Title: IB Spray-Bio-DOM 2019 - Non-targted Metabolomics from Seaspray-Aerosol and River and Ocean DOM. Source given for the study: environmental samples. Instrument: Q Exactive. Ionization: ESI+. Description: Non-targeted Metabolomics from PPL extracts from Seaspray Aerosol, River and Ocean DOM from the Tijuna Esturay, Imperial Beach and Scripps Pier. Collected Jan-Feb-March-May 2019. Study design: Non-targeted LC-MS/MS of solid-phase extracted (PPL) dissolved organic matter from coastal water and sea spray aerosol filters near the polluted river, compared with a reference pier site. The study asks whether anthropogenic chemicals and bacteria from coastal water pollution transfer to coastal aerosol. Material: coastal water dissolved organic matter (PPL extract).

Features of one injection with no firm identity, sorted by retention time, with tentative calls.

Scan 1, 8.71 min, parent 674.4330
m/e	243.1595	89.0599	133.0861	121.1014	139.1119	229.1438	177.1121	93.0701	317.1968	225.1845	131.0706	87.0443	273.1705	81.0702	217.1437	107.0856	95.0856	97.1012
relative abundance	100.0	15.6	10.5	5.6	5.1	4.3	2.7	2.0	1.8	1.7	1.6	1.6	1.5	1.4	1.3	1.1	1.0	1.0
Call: Ion C31H64NO14+, likely [M+NH4]+ of C31H60O14; structure open. (p = 0.80).
Annotated peaks: 89.0599 C4H9O2+; 121.1014 C9H13+; 133.0861 C6H13O3+; 139.1119 C9H15O+; 229.1438 C12H21O4+; 243.1595 C13H23O4+

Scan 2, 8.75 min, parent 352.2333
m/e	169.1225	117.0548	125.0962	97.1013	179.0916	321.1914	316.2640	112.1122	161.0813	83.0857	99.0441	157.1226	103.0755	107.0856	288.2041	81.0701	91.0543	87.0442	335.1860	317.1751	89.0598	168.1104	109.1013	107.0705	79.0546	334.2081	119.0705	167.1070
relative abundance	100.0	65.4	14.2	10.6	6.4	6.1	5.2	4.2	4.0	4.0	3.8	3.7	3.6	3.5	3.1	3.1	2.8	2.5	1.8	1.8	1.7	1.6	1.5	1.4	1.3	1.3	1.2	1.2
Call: Ion C16H34NO7+, likely [M+NH4]+ of C16H30O7; structure open. (p = 0.88).
Annotated peaks: 83.0857 C6H11+; 97.1013 C7H13+; 117.0548 C5H9O3+; 125.0962 C8H13O+; 161.0813 C7H13O4+; 169.1225 C10H17O2+; 179.0916 C7H15O5+; 321.1914 C15H29O7+

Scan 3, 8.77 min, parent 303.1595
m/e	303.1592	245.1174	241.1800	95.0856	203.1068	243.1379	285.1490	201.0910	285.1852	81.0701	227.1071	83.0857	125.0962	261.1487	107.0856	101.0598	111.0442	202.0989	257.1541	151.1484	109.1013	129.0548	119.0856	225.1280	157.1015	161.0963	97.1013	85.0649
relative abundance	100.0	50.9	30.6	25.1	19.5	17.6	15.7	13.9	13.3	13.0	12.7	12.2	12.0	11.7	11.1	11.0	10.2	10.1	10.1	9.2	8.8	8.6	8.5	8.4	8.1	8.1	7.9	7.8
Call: Ion formula probably C18H23O4+. (p = 0.76).
Annotated peaks: 81.0701 C6H9+; 83.0857 C6H11+; 85.0649 C5H9O+; 95.0856 C7H11+; 97.1013 C7H13+; 101.0598 C5H9O2+; 107.0856 C8H11+; 109.1013 C8H13+; 111.0442 C6H7O2+; 119.0856 C9H11+; 125.0962 C8H13O+; 129.0548 C6H9O3+; 151.1484 C11H19+; 157.1015 C12H13+; 161.0963 C11H13O+; 201.0910 C13H13O2+; 202.0989 C13H14O2+•; 203.1068 C13H15O2+; 225.1280 C16H17O+; 227.1071 C15H15O2+; 243.1379 C16H19O2+; 245.1174 C15H17O3+; 257.1541 C17H21O2+; 261.1487 C16H21O3+; 285.1490 C18H21O3+; 303.1592 C18H23O4+ (precursor)

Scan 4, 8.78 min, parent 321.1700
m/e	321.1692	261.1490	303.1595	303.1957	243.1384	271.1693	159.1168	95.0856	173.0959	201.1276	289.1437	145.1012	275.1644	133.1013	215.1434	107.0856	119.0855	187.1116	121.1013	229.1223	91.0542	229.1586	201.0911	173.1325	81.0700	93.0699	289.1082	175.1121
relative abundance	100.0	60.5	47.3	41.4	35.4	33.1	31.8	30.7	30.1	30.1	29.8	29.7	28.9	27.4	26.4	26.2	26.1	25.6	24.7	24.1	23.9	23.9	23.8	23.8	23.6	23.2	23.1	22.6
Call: Ion C18H25O5+, likely [M+H]+ of C18H24O5; structure open. (p = 0.85).
Annotated peaks: 81.0700 C6H9+; 91.0542 C7H7+; 93.0699 C7H9+; 95.0856 C7H11+; 107.0856 C8H11+; 119.0855 C9H11+; 121.1013 C9H13+; 133.1013 C10H13+; 145.1012 C11H13+; 159.1168 C12H15+; 173.0959 C12H13O+; 173.1325 C13H17+; 175.1121 C12H15O+; 187.1116 C13H15O+; 201.0911 C13H13O2+; 201.1276 C14H17O+; 215.1434 C15H19O+; 229.1223 C15H17O2+; 229.1586 C16H21O+; 243.1384 C16H19O2+; 261.1490 C16H21O3+; 275.1644 C17H23O3+; 289.1437 C17H21O4+; 303.1595 C18H23O4+; 321.1692 C18H25O5+ (precursor)

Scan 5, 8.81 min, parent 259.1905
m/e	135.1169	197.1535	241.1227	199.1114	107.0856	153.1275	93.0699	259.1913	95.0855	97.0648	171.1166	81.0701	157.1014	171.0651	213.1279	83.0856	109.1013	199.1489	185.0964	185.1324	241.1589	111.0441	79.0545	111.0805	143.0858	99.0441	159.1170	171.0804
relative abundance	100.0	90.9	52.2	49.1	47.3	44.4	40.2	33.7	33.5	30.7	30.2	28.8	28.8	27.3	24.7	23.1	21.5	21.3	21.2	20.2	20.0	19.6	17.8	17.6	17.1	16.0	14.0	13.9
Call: Ion C14H27O4+, likely [M+H]+ of C14H26O4; structure open. (p = 0.79).
Ranked candidates for C14H26O4 [M+H]+: C=CCCCCCCCC(=O)OCCOCCO (in silico) 0.13; something else 0.87
Annotated peaks: 79.0545 C6H7+; 81.0701 C6H9+; 83.0856 C6H11+; 93.0699 C7H9+; 95.0855 C7H11+; 97.0648 C6H9O+; 99.0441 C5H7O2+; 107.0856 C8H11+; 109.1013 C8H13+; 111.0441 C6H7O2+; 111.0805 C7H11O+; 135.1169 C10H15+; 143.0858 C11H11+; 153.1275 C10H17O+; 157.1014 C12H13+; 159.1170 C12H15+; 171.1166 C13H15+; 197.1535 C12H21O2+; 259.1913 C14H27O4+ (precursor)

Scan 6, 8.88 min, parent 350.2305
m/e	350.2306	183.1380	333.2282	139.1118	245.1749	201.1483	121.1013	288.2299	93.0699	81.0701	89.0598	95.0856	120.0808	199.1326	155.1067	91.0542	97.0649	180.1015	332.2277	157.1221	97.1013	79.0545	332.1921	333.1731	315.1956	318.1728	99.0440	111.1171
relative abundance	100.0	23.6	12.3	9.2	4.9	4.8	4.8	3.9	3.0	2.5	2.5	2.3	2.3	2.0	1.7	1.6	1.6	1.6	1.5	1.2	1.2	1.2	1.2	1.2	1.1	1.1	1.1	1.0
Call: Ion formula probably C18H33NNaO4+. This scan alone may not settle the call. (p = 0.69).
Ranked candidates for C18H33NO4 [M+Na]+: 10-nitrooleic acid, CCCCCCCCC(=CCCCCCCCC(=O)O)[N+](=O)[O-] 0.07; 9-nitrooctadecenoic acid, CCCCCCCCC=C(CCCCCCCC(=O)O)[N+](=O)[O-] 0.03; something else 0.90
Annotated peaks: 79.0545 C6H7+; 81.0701 C6H9+; 91.0542 C7H7+; 93.0699 C7H9+; 95.0856 C7H11+; 97.0649 C6H9O+; 97.1013 C7H13+; 99.0440 C5H7O2+; 111.1171 C8H15+; 120.0808 C8H10N+; 121.1013 C9H13+; 139.1118 C9H15O+; 155.1067 C9H15O2+; 157.1221 C9H17O2+; 180.1015 C10H14NO2+; 183.1380 C11H19O2+; 199.1326 C11H19O3+; 201.1483 C11H21O3+; 245.1749 C13H25O4+; 288.2299 C17H31NNaO+; 350.2306 C18H33NNaO4+ (precursor)

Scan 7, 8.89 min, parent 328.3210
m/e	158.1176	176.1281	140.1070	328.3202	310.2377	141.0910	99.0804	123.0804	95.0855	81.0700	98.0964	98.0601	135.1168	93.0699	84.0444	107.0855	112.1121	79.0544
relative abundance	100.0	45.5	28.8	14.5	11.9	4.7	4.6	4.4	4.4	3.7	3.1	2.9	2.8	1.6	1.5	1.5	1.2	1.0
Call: Ion C20H42NO2+, likely [M]+ of C20H42NO2; structure open. (p = 0.79).
Ranked candidates for C20H42NO2 [M]+: CCCCCCCC[N+](C)(C)CCCCCCCCCC(=O)O (in silico) 0.17; something else 0.83
Annotated peaks: 95.0855 C7H11+; 99.0804 C6H11O+; 123.0804 C8H11O+; 140.1070 C8H14NO+; 141.0910 C8H13O2+; 158.1176 C8H16NO2+; 328.3202 C20H42NO2+ (precursor)

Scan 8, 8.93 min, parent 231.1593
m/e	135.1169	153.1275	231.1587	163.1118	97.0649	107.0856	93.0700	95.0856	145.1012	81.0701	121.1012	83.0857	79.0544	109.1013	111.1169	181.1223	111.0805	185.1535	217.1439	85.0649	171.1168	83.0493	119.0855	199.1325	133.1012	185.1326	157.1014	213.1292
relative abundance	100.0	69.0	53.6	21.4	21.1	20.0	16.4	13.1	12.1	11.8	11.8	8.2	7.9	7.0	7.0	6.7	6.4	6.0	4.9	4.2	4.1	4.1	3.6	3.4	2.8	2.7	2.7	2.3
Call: Tentatively 11-methoxy-11-oxoundecanoic acid, COC(=O)CCCCCCCCCC(=O)O or a related isomer (C12H22O4, [M+H]+). (p = 0.51).
Ranked candidates for C12H22O4 [M+H]+: 11-methoxy-11-oxoundecanoic acid, COC(=O)CCCCCCCCCC(=O)O 0.16; Dodecanedioic acid, O=C(O)CCCCCCCCCCC(=O)O 0.13; something else 0.71
Annotated peaks: 79.0544 C6H7+; 81.0701 C6H9+; 83.0493 C5H7O+; 83.0857 C6H11+; 85.0649 C5H9O+; 93.0700 C7H9+; 95.0856 C7H11+; 97.0649 C6H9O+; 107.0856 C8H11+; 109.1013 C8H13+; 111.0805 C7H11O+; 111.1169 C8H15+; 121.1012 C9H13+; 135.1169 C10H15+; 145.1012 C11H13+; 153.1275 C10H17O+; 163.1118 C11H15O+; 181.1223 C11H17O2+; 185.1535 C11H21O2+; 217.1439 C11H21O4+; 231.1587 C12H23O4+ (precursor)

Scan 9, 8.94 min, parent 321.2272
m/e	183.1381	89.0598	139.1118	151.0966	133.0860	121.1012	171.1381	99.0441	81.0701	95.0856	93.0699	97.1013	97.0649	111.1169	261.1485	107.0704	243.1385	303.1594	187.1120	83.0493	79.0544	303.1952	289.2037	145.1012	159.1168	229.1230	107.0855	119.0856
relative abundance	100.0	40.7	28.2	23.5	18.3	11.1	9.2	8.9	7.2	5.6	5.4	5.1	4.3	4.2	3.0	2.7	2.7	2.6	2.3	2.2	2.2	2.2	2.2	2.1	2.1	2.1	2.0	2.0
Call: Ion C16H33O6+, likely [M+H]+ of C16H32O6; structure open. (p = 0.98).
Annotated peaks: 81.0701 C6H9+; 89.0598 C4H9O2+; 93.0699 C7H9+; 95.0856 C7H11+; 97.0649 C6H9O+; 97.1013 C7H13+; 99.0441 C5H7O2+; 111.1169 C8H15+; 121.1012 C9H13+; 133.0860 C6H13O3+; 139.1118 C9H15O+; 151.0966 C6H15O4+; 171.1381 C10H19O2+

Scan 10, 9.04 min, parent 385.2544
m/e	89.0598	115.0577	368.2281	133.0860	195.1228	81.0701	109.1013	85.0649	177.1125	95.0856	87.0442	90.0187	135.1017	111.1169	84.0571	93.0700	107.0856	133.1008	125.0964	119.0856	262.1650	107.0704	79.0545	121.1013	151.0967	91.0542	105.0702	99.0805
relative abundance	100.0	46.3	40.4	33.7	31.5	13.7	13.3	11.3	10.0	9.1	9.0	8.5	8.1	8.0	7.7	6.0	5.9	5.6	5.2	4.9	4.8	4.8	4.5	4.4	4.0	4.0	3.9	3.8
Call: Neutral losses: NH3 to 368.2281. By mass alone: 135.1017 C6H15O3+, 133.0860 C6H13O3+, 125.0964 C8H13O+, 111.1169 C8H15+, 109.1013 C8H13+, 107.0856 C8H11+, 95.0856 C7H11+, 93.0700 C7H9+, 89.0598 C4H9O2+, 87.0442 C4H7O2+, 85.0649 C5H9O+, 81.0701 C6H9+. Possible markers: 133.0860 (polyethylene glycol unit), 89.0598 (polyethylene glycol unit).

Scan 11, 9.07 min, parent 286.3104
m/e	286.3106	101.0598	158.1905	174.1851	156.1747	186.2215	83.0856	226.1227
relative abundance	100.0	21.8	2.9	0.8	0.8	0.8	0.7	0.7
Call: Ion formula probably C18H40NO+.

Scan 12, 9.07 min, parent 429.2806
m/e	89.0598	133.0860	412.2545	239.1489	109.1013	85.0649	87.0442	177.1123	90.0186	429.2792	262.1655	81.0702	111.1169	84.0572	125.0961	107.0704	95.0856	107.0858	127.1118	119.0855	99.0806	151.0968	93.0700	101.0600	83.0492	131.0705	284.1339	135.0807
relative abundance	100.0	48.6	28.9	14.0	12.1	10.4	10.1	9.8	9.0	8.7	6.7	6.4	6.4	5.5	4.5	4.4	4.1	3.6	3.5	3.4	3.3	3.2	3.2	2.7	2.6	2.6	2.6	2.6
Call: Neutral losses: NH3 to 412.2545. By mass alone: 133.0860 C6H13O3+, 111.1169 C8H15+, 109.1013 C8H13+, 89.0598 C4H9O2+, 87.0442 C4H7O2+, 85.0649 C5H9O+, 81.0702 C6H9+. Possible markers: 133.0860 (polyethylene glycol unit), 89.0598 (polyethylene glycol unit). Candidate ion formulas, none certain: C18H41N2O9+ (score 0.38, explains 96%).

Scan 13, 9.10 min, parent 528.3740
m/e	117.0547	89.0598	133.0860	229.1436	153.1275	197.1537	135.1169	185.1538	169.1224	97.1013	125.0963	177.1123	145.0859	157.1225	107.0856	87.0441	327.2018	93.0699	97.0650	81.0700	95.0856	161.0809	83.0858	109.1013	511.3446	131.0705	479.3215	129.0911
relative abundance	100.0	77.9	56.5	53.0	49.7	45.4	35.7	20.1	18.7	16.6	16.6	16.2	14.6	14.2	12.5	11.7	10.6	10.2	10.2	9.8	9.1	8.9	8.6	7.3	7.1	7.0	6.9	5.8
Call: Ion C25H54NO10+, likely [M+NH4]+ of C25H50O10; structure open. Class: Fatty Acyls. This scan alone may not settle the call. (p = 0.92).
Ranked candidates for C25H50O10 [M+NH4]+: COC(=O)CCCCCCCCCOCCOCCOCCOCCOCCOCCOCCO (in silico) 0.10; something else 0.90
Annotated peaks: 81.0700 C6H9+; 83.0858 C6H11+; 87.0441 C4H7O2+; 89.0598 C4H9O2+; 93.0699 C7H9+; 95.0856 C7H11+; 97.0650 C6H9O+; 97.1013 C7H13+; 107.0856 C8H11+; 109.1013 C8H13+; 117.0547 C5H9O3+; 125.0963 C8H13O+; 129.0911 C7H13O2+; 131.0705 C6H11O3+; 133.0860 C6H13O3+; 135.1169 C10H15+; 145.0859 C7H13O3+; 153.1275 C10H17O+; 157.1225 C9H17O2+; 161.0809 C7H13O4+; 169.1224 C10H17O2+; 177.1123 C8H17O4+; 185.1538 C11H21O2+; 197.1537 C12H21O2+; 229.1436 C12H21O4+; 327.2018 C14H31O8+; 479.3215 C24H47O9+

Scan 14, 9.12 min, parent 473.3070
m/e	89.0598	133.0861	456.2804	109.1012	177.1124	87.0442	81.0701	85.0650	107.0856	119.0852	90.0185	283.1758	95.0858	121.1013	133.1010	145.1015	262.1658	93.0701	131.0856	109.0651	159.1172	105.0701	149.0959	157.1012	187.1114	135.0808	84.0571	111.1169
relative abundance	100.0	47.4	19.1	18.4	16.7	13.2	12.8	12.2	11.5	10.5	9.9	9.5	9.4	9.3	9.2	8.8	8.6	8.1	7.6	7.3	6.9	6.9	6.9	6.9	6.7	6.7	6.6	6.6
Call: Neutral losses: NH3 to 456.2804. By mass alone: 159.1172 C12H15+, 157.1012 C12H13+, 149.0959 C10H13O+, 145.1015 C11H13+, 135.0808 C9H11O+, 133.1010 C10H13+, 133.0861 C6H13O3+, 131.0856 C10H11+, 121.1013 C9H13+, 119.0852 C9H11+, 111.1169 C8H15+, 109.1012 C8H13+, 109.0651 C7H9O+, 107.0856 C8H11+, 105.0701 C8H9+, 95.0858 C7H11+, 93.0701 C7H9+, 89.0598 C4H9O2+, 87.0442 C4H7O2+, 85.0650 C5H9O+, 81.0701 C6H9+. Possible markers: 133.0861 (polyethylene glycol unit), 89.0598 (polyethylene glycol unit). Candidate ion formulas, none certain: C20H45N2O10+ (score 0.30, explains 96%).

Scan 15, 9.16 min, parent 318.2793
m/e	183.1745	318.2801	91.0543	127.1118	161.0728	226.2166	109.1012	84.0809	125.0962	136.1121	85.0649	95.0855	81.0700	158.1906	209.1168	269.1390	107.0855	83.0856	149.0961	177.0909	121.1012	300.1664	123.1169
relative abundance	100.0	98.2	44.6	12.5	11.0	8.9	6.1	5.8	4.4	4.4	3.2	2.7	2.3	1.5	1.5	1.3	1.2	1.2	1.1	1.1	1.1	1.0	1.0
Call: Ion C21H36NO+, likely [M]+ of C21H36NO; structure open. Class: Benzene and substituted derivatives. (p = 0.79).
Ranked candidates for C21H36NO [M]+: CCCCCCCC(=O)CCCC[N+](C)(C)Cc1ccccc1 (in silico) 0.19; something else 0.81
Annotated peaks: 84.0809 C5H10N+; 91.0543 C7H7+; 109.1012 C8H13+; 125.0962 C8H13O+; 127.1118 C8H15O+; 136.1121 C9H14N+; 183.1745 C12H23O+; 226.2166 C14H28NO+; 318.2801 C21H36NO+ (precursor)

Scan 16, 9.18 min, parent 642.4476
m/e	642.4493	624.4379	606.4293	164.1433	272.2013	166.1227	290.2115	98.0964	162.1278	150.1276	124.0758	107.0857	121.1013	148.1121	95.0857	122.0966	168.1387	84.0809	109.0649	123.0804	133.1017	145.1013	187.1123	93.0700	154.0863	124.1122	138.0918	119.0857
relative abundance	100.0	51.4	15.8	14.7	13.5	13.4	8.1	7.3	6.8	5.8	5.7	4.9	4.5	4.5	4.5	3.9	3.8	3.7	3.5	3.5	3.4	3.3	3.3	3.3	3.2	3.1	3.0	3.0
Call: Ion formula probably C37H60N3O6+. (p = 0.54).
Annotated peaks: 84.0809 C5H10N+; 93.0700 C7H9+; 95.0857 C7H11+; 98.0964 C6H12N+; 107.0857 C8H11+; 109.0649 C7H9O+; 119.0857 C9H11+; 121.1013 C9H13+; 122.0966 C8H12N+; 123.0804 C8H11O+; 124.0758 C7H10NO+; 124.1122 C8H14N+; 133.1017 C10H13+; 138.0918 C8H12NO+; 145.1013 C11H13+; 148.1121 C10H14N+; 150.1276 C10H16N+; 154.0863 C8H12NO2+; 162.1278 C11H16N+; 164.1433 C11H18N+; 166.1227 C10H16NO+; 168.1387 C10H18NO+; 187.1123 C13H15O+; 272.2013 C18H26NO+; 290.2115 C18H28NO2+; 624.4379 C37H58N3O5+; 642.4493 C37H60N3O6+ (precursor)

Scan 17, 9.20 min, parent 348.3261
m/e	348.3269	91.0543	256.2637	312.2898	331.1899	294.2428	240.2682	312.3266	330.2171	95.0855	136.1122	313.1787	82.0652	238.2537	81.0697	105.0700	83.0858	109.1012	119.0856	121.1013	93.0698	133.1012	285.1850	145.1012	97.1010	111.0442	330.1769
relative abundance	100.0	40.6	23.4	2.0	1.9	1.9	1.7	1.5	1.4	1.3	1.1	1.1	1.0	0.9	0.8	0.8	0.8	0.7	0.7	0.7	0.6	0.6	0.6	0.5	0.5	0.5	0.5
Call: Ion C23H42NO+, likely [M]+ of C23H42NO; structure open. Class: Benzene and substituted derivatives. (p = 0.88).
Ranked candidates for C23H42NO [M]+: CCCCCCCCCCCCC(O)C[N+](C)(C)Cc1ccccc1 (in silico) 0.16; something else 0.84
Annotated peaks: 91.0543 C7H7+; 240.2682 C16H34N+; 256.2637 C16H34NO+; 348.3269 C23H42NO+ (precursor)

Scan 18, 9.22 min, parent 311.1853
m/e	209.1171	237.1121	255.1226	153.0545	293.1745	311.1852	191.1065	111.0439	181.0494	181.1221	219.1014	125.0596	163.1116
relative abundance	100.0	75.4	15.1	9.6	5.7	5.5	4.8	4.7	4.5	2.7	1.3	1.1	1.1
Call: Ion C17H27O5+, likely [M+H]+ of C17H26O5; structure open. (p = 0.83).
Annotated peaks: 111.0439 C6H7O2+; 153.0545 C8H9O3+; 181.0494 C9H9O4+; 191.1065 C12H15O2+; 209.1171 C12H17O3+; 237.1121 C13H17O4+; 255.1226 C13H19O5+; 293.1745 C17H25O4+; 311.1852 C17H27O5+ (precursor)

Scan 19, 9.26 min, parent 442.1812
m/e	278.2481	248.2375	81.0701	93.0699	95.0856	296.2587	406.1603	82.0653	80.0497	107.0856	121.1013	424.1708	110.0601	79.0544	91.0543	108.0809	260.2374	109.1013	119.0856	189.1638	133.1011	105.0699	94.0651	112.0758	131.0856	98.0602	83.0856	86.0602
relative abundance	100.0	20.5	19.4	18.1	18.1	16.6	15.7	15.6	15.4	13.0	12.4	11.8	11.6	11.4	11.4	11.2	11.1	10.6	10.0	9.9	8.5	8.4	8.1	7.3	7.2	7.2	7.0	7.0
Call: Neutral losses: H2O to 424.1708, 2 H2O to 406.1603. By mass alone: 133.1011 C10H13+, 131.0856 C10H11+, 121.1013 C9H13+, 119.0856 C9H11+, 112.0758 C6H10NO+, 110.0601 C6H8NO+, 109.1013 C8H13+, 108.0809 C7H10N+, 107.0856 C8H11+, 105.0699 C8H9+, 98.0602 C5H8NO+, 95.0856 C7H11+, 94.0651 C6H8N+, 93.0699 C7H9+, 91.0543 C7H7+, 86.0602 C4H8NO+, 83.0856 C6H11+, 82.0653 C5H8N+, 81.0701 C6H9+, 80.0497 C5H6N+, 79.0544 C6H7+. Candidate ion formulas, none certain: C21H33NO5PS+ (score 0.18, explains 95%).
